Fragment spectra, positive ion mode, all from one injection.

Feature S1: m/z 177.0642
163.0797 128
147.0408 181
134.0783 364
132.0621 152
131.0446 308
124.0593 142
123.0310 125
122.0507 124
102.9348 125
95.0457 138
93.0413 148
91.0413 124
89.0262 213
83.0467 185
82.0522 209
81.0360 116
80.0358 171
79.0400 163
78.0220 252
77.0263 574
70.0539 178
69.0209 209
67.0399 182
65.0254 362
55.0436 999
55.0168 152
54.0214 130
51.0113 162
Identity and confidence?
Composition C9H9N2O2+; not identified further. A better scan would help confirm this. RT = 0.5 min

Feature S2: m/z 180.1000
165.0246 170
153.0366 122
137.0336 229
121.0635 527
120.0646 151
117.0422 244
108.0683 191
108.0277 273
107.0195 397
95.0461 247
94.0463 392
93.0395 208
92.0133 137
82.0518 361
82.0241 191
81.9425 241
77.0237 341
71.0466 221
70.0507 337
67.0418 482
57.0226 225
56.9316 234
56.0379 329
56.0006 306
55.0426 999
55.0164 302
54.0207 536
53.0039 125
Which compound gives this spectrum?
Ion formula probably C8H15NNaO2+. Another ion of the same compound would help confirm this. Some main peaks are unassigned, so the spectrum may be mixed. RT = 0.5 min

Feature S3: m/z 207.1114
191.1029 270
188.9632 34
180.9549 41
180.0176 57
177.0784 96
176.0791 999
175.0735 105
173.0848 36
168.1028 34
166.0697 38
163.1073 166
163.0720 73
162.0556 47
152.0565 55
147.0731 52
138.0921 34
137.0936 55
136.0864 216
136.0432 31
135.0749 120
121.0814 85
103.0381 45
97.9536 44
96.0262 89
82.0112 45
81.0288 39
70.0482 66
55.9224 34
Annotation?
Ion formula probably C11H15N2O2+. A better scan would help confirm this. Some main peaks are unassigned, so the spectrum may be mixed. RT = 0.5 min

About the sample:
Organism or sample type: Antarctic bacteria
Mass spectrometer: Agilent QTOF
Preparation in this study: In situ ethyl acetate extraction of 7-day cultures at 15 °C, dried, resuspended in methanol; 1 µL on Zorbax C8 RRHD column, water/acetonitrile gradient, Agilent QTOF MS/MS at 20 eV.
This injection: medium: IMA; treatment: untreated control
Dataset: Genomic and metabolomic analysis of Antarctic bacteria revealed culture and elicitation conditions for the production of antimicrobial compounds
